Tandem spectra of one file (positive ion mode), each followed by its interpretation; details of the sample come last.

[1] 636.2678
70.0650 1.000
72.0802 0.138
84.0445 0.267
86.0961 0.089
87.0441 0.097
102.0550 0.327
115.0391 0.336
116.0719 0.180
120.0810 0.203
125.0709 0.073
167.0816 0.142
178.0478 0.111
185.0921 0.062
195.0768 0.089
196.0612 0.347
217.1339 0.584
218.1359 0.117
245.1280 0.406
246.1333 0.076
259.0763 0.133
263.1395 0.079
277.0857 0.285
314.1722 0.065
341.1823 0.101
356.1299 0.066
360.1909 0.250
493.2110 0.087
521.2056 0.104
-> Ion C29H42N5O9S+, likely [M+H]+ of C29H41N5O9S; structure open. It comes off at 480 s.
Structure candidates for C29H41N5O9S [M+H]+, most likely first: CS(=O)CCC(NC(=O)C(N)CCC(=O)O)C(=O)N1CCCC1C(=O)NC(Cc1ccccc1)C(=O)N1CCCC1C(=O)O (in silico) (15%); not listed (85%)
Fragment ions: 70.0650: C4H8N+; 72.0802: C4H10N+; 84.0445: C4H6NO+; 86.0961: C5H12N+; 87.0441: C4H7O2+; 102.0550: C4H8NO2+; 115.0391: C5H7O3+; 120.0810: C8H10N+; 125.0709: C6H9N2O+; 167.0816: C8H11N2O2+; 185.0921: C8H13N2O3+; 195.0768: C9H11N2O3+; 217.1339: C13H17N2O+; 245.1280: C14H17N2O2+; 263.1395: C14H19N2O3+; 314.1722: C14H24N3O5+; 360.1909: C11H30N5O6S+; 493.2110: C23H33N4O6S+ (loss of C6H9NO3)

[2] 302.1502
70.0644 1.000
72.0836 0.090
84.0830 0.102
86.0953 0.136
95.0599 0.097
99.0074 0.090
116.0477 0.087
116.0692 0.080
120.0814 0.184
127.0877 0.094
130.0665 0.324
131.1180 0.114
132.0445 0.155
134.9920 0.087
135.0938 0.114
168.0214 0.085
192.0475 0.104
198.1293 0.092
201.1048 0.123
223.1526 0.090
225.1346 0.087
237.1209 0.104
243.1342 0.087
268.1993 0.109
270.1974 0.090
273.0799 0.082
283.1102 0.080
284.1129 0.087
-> Ion formula probably C16H20N3O3+. Possibly formed in the source. It comes off at 482 s.
Fragment ions: 70.0644: C4H8N+; 95.0599: C5H7N2+; 99.0074: C4H3O3+; 120.0814: C8H10N+ (loss of C8H10N2O3); 127.0877: C6H11N2O+ (loss of C10H9NO2); 131.1180: C6H15N2O+ (loss of C10H5NO2); 132.0445: C8H6NO+ (loss of C8H14N2O2)

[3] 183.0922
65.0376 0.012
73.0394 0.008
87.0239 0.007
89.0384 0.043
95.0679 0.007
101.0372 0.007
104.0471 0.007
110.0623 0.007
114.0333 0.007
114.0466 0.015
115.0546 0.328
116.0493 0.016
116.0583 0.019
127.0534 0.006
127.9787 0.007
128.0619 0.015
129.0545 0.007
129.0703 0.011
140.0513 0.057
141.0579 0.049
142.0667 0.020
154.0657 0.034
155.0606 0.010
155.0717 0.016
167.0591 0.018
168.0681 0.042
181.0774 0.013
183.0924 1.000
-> Likely Harman, Cc1nccc2c1[nH]c1ccccc12 (C12H10N2, [M+H]+). It comes off at 482 s.
Structure candidates for C12H10N2 [M+H]+, most likely first: Harman, Cc1nccc2c1[nH]c1ccccc12 (79%); not listed (21%)
Fragment ions: 89.0384: C7H5+ (loss of C5H6N2); 115.0546: C9H7+ (loss of C3H4N2); 116.0493: C8H6N+ (loss of C4H5N); 141.0579: C10H7N+•; 154.0657: C11H8N+ (loss of CH3N); 168.0681: C11H8N2+•; 183.0924: precursor

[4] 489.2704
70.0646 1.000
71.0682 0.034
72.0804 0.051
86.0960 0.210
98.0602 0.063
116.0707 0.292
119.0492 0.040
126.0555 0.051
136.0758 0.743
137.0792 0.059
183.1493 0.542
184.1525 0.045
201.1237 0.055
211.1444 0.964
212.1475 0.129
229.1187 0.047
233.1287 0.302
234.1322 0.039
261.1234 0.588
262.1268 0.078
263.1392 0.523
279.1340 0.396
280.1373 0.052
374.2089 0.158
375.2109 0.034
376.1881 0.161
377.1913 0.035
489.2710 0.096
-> [M+H]+ of C25H36N4O6; a weak lead is CC(C)CC(N)C(=O)N1CCCC1C(=O)NC(Cc1ccc(O)cc1)C(=O)N1CCCC1C(=O)O or something close to it. It comes off at 484 s.
Structure candidates for C25H36N4O6 [M+H]+, most likely first: CC(C)CC(N)C(=O)N1CCCC1C(=O)NC(Cc1ccc(O)cc1)C(=O)N1CCCC1C(=O)O (65%); CCC(C)C(N)C(=O)N1CCCC1C(=O)NC(Cc1ccc(O)cc1)C(=O)N1CCCC1C(=O)O (in silico) (4%); not listed (31%)
Fragment ions: 70.0646: C4H8N+; 72.0804: C4H10N+; 86.0960: C5H12N+; 98.0602: C5H8NO+; 116.0707: C5H10NO2+; 119.0492: C8H7O+; 126.0555: C6H8NO2+; 136.0758: C8H10NO+; 183.1493: C10H19N2O+; 201.1237: C9H17N2O3+; 211.1444: C11H19N2O2+; 229.1187: C10H17N2O4+; 233.1287: C13H17N2O2+; 261.1234: C14H17N2O3+; 263.1392: C14H19N2O3+; 279.1340: C14H19N2O4+; 374.2089: C20H28N3O4+ (loss of C5H9NO2); 376.1881: C19H26N3O5+ (loss of C6H11NO); 489.2710: precursor

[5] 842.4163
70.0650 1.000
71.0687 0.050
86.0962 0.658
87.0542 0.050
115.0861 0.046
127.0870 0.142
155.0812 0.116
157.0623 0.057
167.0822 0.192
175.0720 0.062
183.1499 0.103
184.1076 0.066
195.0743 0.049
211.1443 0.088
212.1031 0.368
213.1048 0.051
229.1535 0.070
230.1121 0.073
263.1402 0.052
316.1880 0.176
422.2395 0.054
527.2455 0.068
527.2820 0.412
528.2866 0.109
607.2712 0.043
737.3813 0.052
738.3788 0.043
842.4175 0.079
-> Low-mass fragments fit 167.0822 C8H11N2O2+, 127.0870 C6H11N2O+, 86.0962 C5H12N+, 70.0650 C4H8N+. Often a marker: 86.0962 (leucine or isoleucine immonium), 70.0650 (proline immonium); isomers are possible. It comes off at 484 s.

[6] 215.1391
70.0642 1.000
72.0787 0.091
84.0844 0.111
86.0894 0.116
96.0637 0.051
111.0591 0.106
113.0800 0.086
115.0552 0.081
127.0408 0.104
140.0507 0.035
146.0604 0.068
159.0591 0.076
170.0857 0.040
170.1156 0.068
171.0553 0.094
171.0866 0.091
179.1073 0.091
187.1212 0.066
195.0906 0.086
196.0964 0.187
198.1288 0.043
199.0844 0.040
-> Ion formula probably C10H19N2O3+. Likely class: Carboxylic acids and derivatives. Possibly formed in the source. It comes off at 486 s.
Fragment ions: 70.0642: C4H8N+ (loss of C6H11NO3); 115.0552: C9H7+ (loss of CH12N2O3)

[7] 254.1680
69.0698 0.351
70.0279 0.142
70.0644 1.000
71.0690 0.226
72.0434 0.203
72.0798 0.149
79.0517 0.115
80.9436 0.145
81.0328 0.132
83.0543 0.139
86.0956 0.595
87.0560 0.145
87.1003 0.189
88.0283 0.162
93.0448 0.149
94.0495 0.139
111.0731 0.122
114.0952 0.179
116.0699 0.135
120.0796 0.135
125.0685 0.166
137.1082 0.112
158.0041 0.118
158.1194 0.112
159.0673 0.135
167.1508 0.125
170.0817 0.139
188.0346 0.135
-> Low-mass fragments fit 93.0448 C5H5N2+, 69.0698 C5H9+. It comes off at 488 s.

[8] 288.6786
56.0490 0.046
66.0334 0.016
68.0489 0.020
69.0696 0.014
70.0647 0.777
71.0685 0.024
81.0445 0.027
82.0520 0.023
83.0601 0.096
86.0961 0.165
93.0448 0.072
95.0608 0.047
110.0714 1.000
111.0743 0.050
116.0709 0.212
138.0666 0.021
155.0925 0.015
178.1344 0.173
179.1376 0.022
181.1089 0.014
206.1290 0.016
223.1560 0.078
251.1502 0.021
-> Low-mass fragments fit 86.0961 C5H12N+, 83.0601 C4H7N2+, 70.0647 C4H8N+. Often a marker: 86.0961 (leucine or isoleucine immonium), 70.0647 (proline immonium); isomers are possible. It comes off at 489 s.

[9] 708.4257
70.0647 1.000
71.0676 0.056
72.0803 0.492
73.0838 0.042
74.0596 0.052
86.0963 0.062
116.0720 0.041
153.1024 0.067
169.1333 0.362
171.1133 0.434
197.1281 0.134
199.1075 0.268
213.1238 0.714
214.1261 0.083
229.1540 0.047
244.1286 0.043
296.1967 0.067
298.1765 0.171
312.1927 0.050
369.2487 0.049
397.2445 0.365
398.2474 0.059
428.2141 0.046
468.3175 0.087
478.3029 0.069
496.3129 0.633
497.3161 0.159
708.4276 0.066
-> Ion C34H58N7O9+, likely [M+H]+ of C34H57N7O9; structure open. This scan alone may not settle the call. It comes off at 489 s.
Structure candidates for C34H57N7O9 [M+H]+, most likely first: CC(C)C(NC(=O)C(NC(=O)C1CCCN1C(=O)C(N)C(C)O)C(C)C)C(=O)NC(C(=O)N1CCCC1C(=O)N1CCCC1C(=O)O)C(C)C (48%); not listed (52%)
Fragment ions: 70.0647: C4H8N+; 72.0803: C4H10N+; 74.0596: C3H8NO+; 86.0963: C5H12N+; 153.1024: C8H13N2O+; 169.1333: C9H17N2O+; 171.1133: C8H15N2O2+; 197.1281: C10H17N2O2+; 199.1075: C9H15N2O3+; 213.1238: C10H17N2O3+; 296.1967: C15H26N3O3+; 298.1765: C14H24N3O4+; 369.2487: C17H37O8+; 428.2141: C18H30N5O7+; 496.3129: C24H42N5O6+; 708.4276: precursor

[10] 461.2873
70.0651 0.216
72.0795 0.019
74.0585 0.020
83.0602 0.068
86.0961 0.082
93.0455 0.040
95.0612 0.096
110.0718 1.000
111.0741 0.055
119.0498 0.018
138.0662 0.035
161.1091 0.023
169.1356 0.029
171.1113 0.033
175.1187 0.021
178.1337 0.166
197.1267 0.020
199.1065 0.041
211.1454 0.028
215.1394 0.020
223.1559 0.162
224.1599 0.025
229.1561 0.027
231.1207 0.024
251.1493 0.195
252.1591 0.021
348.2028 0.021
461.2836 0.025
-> Low-mass fragments fit 110.0718 C5H8N3+, 86.0961 C5H12N+, 83.0602 C4H7N2+, 70.0651 C4H8N+. Often a marker: 110.0718 (histidine immonium), 70.0651 (proline immonium); isomers are possible. It comes off at 492 s.

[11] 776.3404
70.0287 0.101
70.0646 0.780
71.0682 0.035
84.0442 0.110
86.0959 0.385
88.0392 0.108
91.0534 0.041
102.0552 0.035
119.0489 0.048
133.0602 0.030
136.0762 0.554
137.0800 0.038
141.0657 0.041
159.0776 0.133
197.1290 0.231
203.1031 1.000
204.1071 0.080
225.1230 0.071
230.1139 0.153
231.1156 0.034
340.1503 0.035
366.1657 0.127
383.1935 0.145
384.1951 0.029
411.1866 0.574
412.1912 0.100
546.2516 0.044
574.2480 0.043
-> Low-mass fragments fit 136.0762 C8H10NO+, 88.0392 C3H6NO2+, 84.0442 C4H6NO+, 70.0287 C3H4NO+. Often a marker: 136.0762 (tyrosine immonium); isomers are possible. It comes off at 492 s.

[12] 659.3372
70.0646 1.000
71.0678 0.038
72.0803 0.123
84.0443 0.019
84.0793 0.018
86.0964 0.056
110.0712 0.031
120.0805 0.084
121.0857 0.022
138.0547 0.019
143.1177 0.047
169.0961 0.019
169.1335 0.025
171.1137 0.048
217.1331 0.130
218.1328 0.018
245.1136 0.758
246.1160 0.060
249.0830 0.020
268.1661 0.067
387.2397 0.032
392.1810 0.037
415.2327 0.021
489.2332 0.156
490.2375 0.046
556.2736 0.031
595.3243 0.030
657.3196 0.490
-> [M+H]+ of C32H46N6O9; probably CC(NC(=O)C(N)C(C)C)C(=O)N1CCCC1C(=O)NC(Cc1ccccc1)C(=O)N1CCCC1C(=O)NC(CCC(=O)O)C(=O)O or a near isomer. Likely class: Carboxylic acids and derivatives. It comes off at 494 s.
Structure candidates for C32H46N6O9 [M+H]+, most likely first: CC(NC(=O)C(N)C(C)C)C(=O)N1CCCC1C(=O)NC(Cc1ccccc1)C(=O)N1CCCC1C(=O)NC(CCC(=O)O)C(=O)O (71%); not listed (29%)
Fragment ions: 70.0646: C4H8N+; 72.0803: C4H10N+; 86.0964: C5H12N+; 120.0805: C8H10N+; 143.1177: C7H15N2O+; 171.1137: C8H15N2O2+; 217.1331: C13H17N2O+; 245.1136: C10H17N2O5+; 268.1661: C13H22N3O3+

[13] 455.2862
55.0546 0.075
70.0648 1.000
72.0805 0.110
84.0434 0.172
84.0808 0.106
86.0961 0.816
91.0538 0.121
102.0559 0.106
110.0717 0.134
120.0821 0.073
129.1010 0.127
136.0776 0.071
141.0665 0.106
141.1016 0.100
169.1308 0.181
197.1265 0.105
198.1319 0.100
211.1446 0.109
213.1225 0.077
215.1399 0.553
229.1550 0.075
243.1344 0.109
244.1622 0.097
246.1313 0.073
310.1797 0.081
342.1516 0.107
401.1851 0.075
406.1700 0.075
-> Ion formula probably C22H39N4O6+. The call may need more than this one scan. It comes off at 495 s.
Fragment ions: 55.0546: C4H7+; 70.0648: C4H8N+; 72.0805: C4H10N+; 84.0808: C5H10N+; 86.0961: C5H12N+; 91.0538: C7H7+; 102.0559: C4H8NO2+; 110.0717: C5H8N3+; 141.0665: C6H9N2O2+; 141.1016: C7H13N2O+; 211.1446: C11H19N2O2+; 215.1399: C10H19N2O3+; 229.1550: C11H21N2O3+; 243.1344: C11H19N2O4+; 310.1797: C20H24NO2+ (loss of C2H15N3O4)

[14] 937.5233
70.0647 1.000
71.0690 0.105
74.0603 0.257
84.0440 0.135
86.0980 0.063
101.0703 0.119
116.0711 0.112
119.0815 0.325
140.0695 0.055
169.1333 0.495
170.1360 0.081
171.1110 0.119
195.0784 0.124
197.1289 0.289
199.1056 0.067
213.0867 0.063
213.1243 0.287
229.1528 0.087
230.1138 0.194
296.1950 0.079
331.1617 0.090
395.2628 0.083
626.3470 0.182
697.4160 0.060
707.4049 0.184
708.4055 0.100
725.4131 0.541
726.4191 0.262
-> Low-mass fragments fit 119.0815 C4H11N2O2+, 116.0711 C5H10NO2+, 84.0440 C4H6NO+, 74.0603 C3H8NO+, 70.0647 C4H8N+. Often a marker: 70.0647 (proline immonium); isomers are possible. It comes off at 496 s.

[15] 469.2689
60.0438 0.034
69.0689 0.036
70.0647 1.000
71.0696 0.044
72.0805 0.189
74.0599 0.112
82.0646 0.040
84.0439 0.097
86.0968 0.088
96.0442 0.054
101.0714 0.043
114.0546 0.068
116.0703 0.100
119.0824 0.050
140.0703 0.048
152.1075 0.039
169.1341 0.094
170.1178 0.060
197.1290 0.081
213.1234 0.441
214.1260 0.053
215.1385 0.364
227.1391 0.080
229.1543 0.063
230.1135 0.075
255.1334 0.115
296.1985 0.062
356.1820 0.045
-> Low-mass fragments fit 170.1178 C9H16NO2+, 169.1341 C9H17N2O+, 116.0703 C5H10NO2+, 114.0546 C5H8NO2+, 96.0442 C5H6NO+, 86.0968 C5H12N+, 74.0599 C3H8NO+, 72.0805 C4H10N+, 70.0647 C4H8N+. Often a marker: 70.0647 (proline immonium); isomers are possible. Ranked ion formulas (unconfirmed): C27H37N2O5+ (85% of fragment height). It comes off at 496 s.

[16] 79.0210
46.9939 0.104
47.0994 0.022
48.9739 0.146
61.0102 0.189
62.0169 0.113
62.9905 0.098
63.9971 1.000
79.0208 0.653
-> Likely Dimethyl sulfoxide, C[S+](C)[O-] (C2H6OS, [M+H]+). It comes off at 497 s.
Structure candidates for C2H6OS [M+H]+, most likely first: Dimethyl sulfoxide, C[S+](C)[O-] (78%); not listed (22%)
Fragment ions: 48.9739: HOS+ (loss of C2H6); 61.0102: C2H5S+ (loss of H2O); 62.9905: CH3OS+ (loss of CH4); 79.0208: precursor

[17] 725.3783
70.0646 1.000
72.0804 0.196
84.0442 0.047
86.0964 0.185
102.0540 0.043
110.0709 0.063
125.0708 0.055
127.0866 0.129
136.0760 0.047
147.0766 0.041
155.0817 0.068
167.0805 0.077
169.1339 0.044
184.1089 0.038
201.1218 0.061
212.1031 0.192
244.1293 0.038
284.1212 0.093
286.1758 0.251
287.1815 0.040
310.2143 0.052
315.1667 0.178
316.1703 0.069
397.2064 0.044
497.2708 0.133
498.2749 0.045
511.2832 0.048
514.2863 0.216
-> Low-mass fragments fit 155.0817 C7H11N2O2+, 127.0866 C6H11N2O+, 125.0708 C6H9N2O+, 110.0709 C5H8N3+, 86.0964 C5H12N+, 72.0804 C4H10N+. Often a marker: 86.0964 (leucine or isoleucine immonium); isomers are possible. It comes off at 498 s.

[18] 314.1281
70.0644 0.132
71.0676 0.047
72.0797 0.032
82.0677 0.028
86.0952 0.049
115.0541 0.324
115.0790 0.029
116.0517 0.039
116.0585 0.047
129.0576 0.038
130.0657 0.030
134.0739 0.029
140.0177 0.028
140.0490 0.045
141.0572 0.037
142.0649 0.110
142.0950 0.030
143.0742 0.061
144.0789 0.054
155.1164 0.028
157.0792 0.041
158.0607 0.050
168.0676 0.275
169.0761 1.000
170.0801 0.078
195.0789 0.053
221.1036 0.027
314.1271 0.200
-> Low-mass fragments fit 142.0649 C10H8N+, 115.0541 C9H7+. It comes off at 499 s.

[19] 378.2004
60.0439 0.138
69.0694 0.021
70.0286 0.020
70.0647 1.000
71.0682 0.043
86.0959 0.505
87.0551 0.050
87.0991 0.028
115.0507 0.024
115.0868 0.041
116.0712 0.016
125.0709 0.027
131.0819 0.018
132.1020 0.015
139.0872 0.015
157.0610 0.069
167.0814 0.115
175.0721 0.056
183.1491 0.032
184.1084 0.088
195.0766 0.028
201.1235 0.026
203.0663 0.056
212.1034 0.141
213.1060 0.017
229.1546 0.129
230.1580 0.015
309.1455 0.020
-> Low-mass fragments fit 167.0814 C8H11N2O2+, 157.0610 C6H9N2O3+, 87.0551 C3H7N2O+, 70.0647 C4H8N+, 60.0439 C2H6NO+. Often a marker: 70.0647 (proline immonium); isomers are possible. It comes off at 500 s.

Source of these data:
Sample origin: Pseudomonas aeruginosa
Mass spectrometer: timsTOF Pro
Study design: Clinical Pseudomonas aeruginosa isolates were grown in LB medium under standard conditions and their cell-pellet metabolomes profiled by untargeted LC-MS. Strains were grouped by virulence (Galleria mellonella model) and biofilm phenotype to find metabolites that distinguish virulent from avirulent strains.
Time: grown to OD600 about 2
Material: bacterial cell pellet
Medium: LB medium
Method: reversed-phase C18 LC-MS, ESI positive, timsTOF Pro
Strain: isolate MHH17704
Extract: methanol
Dataset: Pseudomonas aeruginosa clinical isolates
